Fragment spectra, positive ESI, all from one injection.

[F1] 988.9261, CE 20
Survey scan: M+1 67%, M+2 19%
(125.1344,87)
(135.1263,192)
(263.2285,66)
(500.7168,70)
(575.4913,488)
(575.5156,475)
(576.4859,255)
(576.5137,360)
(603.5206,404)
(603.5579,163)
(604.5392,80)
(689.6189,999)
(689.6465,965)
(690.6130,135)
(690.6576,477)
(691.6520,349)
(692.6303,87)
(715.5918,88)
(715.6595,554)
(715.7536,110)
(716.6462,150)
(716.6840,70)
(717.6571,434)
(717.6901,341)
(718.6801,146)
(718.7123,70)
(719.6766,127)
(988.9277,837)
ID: Tentative composition C63H122NO6+. Likely class: Glycerolipids. (p = 0.80). tR 11.2 min.
Annotated peaks: 988.9277: C63H122NO6+ (precursor); 715.6595: C47H87O4+; 690.6130: C44H82O5+•; 689.6465: C45H85O4+; 603.5579: C36H75O6+; 603.5206: C38H69NO4+•; 576.5137: C37H68O4+•; 575.4913: C36H65NO4+•

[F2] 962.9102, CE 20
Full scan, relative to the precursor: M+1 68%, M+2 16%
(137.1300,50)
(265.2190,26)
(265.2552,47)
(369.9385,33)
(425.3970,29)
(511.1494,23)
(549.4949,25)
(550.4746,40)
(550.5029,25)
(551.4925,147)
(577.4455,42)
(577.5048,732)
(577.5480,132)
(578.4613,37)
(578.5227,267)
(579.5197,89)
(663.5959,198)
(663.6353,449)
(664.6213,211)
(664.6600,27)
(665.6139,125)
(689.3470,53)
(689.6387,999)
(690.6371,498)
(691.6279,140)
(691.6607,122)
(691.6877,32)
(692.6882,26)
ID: Ion formula C61H120NO6+; adduct and structure open. Likely class: Glycerolipids. This scan alone may not settle the call. (p = 0.97). tR 11.1 min.
Annotated peaks: 691.6607: C45H87O4+; 691.6279: C44H83O5+; 690.6371: C44H84NO4+; 664.6213: C42H82NO4+; 663.5959: C42H79O5+; 577.5048: C36H67NO4+•

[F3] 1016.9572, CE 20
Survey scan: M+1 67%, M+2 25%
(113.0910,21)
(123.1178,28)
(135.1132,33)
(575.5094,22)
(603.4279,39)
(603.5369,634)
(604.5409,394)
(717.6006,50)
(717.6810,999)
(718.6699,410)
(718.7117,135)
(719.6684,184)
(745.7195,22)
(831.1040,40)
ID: Ion formula C65H126NO6+; adduct and structure open. Likely class: Glycerolipids. This scan alone may not settle the call. (p = 0.97). tR 11.7 min.
Annotated peaks: 718.7117: C47H92NO3+; 718.6699: C46H88NO4+; 604.5409: C39H72O4+•; 603.5369: C39H71O4+

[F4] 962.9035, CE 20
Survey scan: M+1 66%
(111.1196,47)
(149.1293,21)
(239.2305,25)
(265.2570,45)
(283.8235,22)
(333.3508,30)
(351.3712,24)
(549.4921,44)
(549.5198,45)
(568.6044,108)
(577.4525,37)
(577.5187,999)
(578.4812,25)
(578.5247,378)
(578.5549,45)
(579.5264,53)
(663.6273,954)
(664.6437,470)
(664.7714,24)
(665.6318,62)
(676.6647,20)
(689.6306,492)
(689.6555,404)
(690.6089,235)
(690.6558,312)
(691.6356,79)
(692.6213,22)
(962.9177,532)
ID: Tentative composition C61H120NO6+. Likely class: Glycerolipids. (p = 0.86). tR 11.0 min.
Annotated peaks: 962.9177: C61H120NO6+ (precursor); 689.6306: C44H83NO4+•; 663.6273: C43H83O4+; 577.5187: C37H69O4+; 568.6044: C37H78NO2+

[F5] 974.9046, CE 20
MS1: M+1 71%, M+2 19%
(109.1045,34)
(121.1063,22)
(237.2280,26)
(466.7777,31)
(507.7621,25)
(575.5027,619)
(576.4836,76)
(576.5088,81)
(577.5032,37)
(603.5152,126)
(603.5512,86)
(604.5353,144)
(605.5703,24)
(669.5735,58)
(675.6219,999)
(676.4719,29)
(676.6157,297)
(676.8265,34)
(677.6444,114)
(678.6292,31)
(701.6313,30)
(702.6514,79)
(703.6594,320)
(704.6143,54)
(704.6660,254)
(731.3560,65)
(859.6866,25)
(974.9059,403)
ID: Ion formula C62H120NO6+; adduct and structure open. tR 10.9 min.

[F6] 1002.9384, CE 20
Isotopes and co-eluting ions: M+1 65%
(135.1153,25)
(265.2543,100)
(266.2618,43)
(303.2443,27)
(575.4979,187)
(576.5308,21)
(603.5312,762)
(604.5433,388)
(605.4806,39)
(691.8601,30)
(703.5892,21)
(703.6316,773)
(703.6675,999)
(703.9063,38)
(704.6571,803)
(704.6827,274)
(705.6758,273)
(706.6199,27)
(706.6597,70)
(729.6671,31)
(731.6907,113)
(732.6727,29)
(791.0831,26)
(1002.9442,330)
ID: Ion formula C64H124NO6+; adduct and structure open. Likely class: Glycerolipids. This scan alone may not settle the call. (p = 0.92). tR 11.4 min.
Annotated peaks: 1002.9442: C64H124NO6+ (precursor); 731.6907: C48H91O4+; 705.6758: C46H89O4+; 704.6571: C45H86NO4+; 604.5433: C39H72O4+•; 603.5312: C39H71O4+; 265.2543: C18H33O+

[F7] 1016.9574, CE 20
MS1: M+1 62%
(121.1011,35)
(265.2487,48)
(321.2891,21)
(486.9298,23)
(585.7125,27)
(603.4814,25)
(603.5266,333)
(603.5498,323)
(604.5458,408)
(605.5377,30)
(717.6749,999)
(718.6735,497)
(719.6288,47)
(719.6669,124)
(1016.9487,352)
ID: Ion formula C65H126NO6+; adduct and structure open. Likely class: Glycerolipids. This scan alone may not settle the call. (p = 0.97). tR 11.7 min.
Annotated peaks: 1016.9487: C65H126NO6+ (precursor); 718.6735: C46H88NO4+; 717.6749: C47H89O4+; 604.5458: C39H72O4+•

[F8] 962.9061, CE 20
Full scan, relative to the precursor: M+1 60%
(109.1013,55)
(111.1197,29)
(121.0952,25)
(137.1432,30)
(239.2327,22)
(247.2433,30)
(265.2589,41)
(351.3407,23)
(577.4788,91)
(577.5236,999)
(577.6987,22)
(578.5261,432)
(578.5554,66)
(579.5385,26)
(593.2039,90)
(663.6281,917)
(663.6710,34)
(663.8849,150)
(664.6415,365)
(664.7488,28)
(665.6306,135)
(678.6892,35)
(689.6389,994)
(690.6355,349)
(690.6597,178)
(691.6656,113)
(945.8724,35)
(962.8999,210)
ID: Ion formula C61H120NO6+; adduct and structure open. This scan alone may not settle the call. tR 11.0 min.

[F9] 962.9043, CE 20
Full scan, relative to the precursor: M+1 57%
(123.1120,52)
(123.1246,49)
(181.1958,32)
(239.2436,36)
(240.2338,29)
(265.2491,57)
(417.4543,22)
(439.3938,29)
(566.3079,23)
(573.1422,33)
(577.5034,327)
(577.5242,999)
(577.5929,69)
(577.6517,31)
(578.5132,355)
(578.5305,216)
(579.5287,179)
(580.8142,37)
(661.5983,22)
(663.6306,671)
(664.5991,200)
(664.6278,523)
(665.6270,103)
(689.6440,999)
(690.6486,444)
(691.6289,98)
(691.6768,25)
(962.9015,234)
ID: Ion formula C61H120NO6+; adduct and structure open. Likely class: Glycerolipids. (p = 0.99). tR 11.0 min.
Annotated peaks: 962.9015: C61H120NO6+ (precursor); 689.6440: C45H85O4+; 664.6278: C42H82NO4+; 663.6306: C43H83O4+; 578.5132: C36H68NO4+; 577.5929: C39H77O2+; 577.5034: C36H67NO4+•

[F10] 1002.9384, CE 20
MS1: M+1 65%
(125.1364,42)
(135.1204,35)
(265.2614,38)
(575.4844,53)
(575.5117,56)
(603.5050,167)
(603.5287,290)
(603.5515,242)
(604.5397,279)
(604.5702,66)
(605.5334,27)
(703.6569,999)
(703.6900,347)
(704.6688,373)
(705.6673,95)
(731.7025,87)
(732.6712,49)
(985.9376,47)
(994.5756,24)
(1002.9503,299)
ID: Tentative composition C64H124NO6+. tR 11.4 min.
Annotated peaks: 1002.9503: C64H124NO6+ (precursor); 703.6569: C46H87O4+; 604.5702: C39H74NO3+; 604.5397: C39H72O4+•

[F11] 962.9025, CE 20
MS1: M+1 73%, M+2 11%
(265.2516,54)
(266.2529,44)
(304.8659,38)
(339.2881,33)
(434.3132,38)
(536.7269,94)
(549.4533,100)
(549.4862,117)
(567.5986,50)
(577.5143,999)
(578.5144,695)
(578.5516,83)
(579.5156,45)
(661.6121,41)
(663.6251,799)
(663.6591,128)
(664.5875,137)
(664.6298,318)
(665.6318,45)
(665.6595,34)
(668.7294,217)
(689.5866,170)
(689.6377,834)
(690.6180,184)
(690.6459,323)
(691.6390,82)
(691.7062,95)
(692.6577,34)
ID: Tentative composition C61H120NO6+. This scan alone may not settle the call. tR 11.0 min.

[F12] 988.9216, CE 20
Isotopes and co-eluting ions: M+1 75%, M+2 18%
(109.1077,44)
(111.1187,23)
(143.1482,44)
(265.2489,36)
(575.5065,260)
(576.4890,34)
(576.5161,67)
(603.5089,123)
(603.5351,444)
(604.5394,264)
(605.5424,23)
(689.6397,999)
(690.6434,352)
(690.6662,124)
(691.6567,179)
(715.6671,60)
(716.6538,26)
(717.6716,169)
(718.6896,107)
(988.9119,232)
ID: Ion formula C63H122NO6+; adduct and structure open. Likely class: Glycerolipids. (p = 1.00). tR 11.1 min.
Annotated peaks: 717.6716: C47H89O4+; 691.6567: C45H87O4+; 604.5394: C39H72O4+•; 603.5351: C39H71O4+; 576.5161: C33H70NO6+; 575.5065: C37H67O4+

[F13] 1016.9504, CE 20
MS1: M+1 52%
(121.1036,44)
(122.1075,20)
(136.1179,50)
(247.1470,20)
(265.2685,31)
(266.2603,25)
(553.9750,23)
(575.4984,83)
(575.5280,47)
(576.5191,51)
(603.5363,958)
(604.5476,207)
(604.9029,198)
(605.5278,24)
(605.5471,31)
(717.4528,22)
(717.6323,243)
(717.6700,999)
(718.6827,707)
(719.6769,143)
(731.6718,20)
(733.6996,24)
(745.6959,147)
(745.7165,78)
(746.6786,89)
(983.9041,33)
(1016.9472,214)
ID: Ion formula C65H126NO6+; adduct and structure open. Likely class: Glycerolipids. (p = 0.99). tR 11.7 min.
Annotated peaks: 1016.9472: C65H126NO6+ (precursor); 745.6959: C48H91NO4+•; 604.5476: C35H74NO6+; 603.5363: C39H71O4+; 576.5191: C33H70NO6+

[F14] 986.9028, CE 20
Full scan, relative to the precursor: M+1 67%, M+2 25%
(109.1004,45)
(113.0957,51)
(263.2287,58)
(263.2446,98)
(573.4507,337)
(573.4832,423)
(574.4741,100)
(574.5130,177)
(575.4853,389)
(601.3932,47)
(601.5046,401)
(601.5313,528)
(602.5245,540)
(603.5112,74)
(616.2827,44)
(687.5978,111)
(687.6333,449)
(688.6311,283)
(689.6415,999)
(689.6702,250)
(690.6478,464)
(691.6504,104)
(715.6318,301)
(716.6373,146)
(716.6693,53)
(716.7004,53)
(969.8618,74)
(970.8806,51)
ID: Tentative composition C63H120NO6+. (p = 0.86). tR 10.7 min.
Annotated peaks: 970.8806: C62H116NO6+; 689.6415: C45H85O4+; 602.5245: C39H70O4+•; 601.5046: C38H67NO4+•; 113.0957: C7H13O+; 109.1004: C8H13+

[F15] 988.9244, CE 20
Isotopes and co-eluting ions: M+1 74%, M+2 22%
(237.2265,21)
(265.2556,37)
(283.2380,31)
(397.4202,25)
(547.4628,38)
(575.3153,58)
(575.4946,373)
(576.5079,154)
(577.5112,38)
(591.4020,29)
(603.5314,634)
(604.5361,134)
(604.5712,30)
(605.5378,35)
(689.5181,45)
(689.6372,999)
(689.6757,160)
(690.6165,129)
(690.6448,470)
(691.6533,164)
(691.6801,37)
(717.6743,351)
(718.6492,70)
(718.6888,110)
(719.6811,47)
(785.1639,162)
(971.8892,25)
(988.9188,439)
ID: Ion formula C63H122NO6+; adduct and structure open. This scan alone may not settle the call. tR 11.1 min.

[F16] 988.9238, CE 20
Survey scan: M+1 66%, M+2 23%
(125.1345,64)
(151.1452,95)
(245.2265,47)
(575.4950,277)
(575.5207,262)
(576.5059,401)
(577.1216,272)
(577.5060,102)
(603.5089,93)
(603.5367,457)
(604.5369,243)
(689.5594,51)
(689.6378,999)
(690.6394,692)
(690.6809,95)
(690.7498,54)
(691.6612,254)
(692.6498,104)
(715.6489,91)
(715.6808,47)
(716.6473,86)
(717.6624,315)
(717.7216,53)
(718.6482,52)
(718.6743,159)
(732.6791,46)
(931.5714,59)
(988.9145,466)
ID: Ion formula C63H122NO6+; adduct and structure open. This scan alone may not settle the call. tR 11.1 min.

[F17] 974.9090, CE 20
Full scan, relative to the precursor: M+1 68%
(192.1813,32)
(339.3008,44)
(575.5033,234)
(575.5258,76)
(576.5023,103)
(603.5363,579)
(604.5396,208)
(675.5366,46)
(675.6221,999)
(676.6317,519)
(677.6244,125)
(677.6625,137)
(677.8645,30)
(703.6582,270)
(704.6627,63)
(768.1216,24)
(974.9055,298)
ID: Ion formula C62H120NO6+; adduct and structure open. This scan alone may not settle the call. tR 10.8 min.

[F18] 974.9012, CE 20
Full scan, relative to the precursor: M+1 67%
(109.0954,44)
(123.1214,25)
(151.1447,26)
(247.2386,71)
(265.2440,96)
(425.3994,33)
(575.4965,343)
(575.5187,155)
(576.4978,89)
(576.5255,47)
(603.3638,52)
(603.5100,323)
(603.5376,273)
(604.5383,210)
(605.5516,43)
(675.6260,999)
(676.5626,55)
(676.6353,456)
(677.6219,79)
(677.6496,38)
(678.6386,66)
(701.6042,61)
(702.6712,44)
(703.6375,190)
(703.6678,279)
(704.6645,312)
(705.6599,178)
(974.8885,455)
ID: Tentative composition C62H120NO6+. tR 10.8 min.
Annotated peaks: 675.6260: C44H83O4+; 605.5516: C39H73O4+; 603.5376: C39H71O4+

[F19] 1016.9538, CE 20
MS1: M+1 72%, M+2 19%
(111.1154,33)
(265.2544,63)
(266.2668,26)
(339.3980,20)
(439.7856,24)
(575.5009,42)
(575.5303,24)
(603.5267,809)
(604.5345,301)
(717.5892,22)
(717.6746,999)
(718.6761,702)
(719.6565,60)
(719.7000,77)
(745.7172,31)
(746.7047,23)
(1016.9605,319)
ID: Ion formula C65H126NO6+; adduct and structure open. This scan alone may not settle the call. tR 11.7 min.

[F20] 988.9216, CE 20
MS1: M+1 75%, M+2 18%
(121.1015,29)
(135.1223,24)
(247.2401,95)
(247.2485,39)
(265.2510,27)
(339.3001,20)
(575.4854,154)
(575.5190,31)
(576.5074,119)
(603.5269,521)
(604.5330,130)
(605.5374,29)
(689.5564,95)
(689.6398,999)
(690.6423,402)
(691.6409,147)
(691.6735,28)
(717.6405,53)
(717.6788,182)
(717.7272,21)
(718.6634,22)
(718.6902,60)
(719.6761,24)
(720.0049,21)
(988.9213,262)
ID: Ion formula C63H122NO6+; adduct and structure open. This scan alone may not settle the call. tR 11.1 min.

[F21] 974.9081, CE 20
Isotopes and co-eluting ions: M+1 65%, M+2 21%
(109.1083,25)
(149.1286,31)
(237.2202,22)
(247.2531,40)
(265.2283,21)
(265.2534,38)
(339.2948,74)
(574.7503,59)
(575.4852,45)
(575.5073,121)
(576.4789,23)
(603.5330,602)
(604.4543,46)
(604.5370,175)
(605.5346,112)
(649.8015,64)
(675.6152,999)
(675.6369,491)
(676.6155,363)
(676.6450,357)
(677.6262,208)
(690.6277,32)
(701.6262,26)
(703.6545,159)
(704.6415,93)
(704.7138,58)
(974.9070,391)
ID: Ion formula C62H120NO6+; adduct and structure open. This scan alone may not settle the call. tR 10.8 min.

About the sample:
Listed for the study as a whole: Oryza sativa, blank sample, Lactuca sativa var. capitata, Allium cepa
Instrument: Waters Xevo G2 Q-Tof
Sample: tissue: pericarp; organism: Persea americana
Dataset: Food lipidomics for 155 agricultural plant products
